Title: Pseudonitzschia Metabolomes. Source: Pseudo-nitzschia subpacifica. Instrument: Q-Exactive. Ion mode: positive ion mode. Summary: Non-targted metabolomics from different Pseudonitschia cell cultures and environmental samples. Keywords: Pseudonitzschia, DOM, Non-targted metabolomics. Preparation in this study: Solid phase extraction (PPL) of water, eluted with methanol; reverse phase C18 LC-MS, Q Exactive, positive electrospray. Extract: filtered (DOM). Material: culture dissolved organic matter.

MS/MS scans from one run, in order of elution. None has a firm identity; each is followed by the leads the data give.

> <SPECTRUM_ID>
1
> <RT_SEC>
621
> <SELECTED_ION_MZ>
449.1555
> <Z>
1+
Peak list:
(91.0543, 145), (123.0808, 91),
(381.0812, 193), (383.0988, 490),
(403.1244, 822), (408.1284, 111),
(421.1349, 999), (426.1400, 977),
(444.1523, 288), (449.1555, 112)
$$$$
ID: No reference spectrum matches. No confident formula. By mass alone: 123.0808 C8H11O+, 91.0543 C7H7+.

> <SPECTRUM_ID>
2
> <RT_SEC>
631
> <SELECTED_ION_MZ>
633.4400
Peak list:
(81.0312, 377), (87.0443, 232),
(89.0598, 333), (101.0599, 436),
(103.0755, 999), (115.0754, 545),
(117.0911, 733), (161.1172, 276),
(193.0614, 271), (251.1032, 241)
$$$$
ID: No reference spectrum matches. No confident formula. By mass alone: 161.1172 C8H17O3+, 117.0911 C6H13O2+, 115.0754 C6H11O2+, 103.0755 C5H11O2+, 101.0599 C5H9O2+, 89.0598 C4H9O2+, 87.0443 C4H7O2+.

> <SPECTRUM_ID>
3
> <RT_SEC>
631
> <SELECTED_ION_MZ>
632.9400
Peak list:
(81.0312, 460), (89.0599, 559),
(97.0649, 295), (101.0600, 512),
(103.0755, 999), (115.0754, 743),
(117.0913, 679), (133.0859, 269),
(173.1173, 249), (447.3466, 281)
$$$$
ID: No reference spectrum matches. No confident formula. By mass alone: 173.1173 C9H17O3+, 133.0859 C6H13O3+, 117.0913 C6H13O2+, 115.0754 C6H11O2+, 103.0755 C5H11O2+, 101.0600 C5H9O2+, 97.0649 C6H9O+, 89.0599 C4H9O2+.
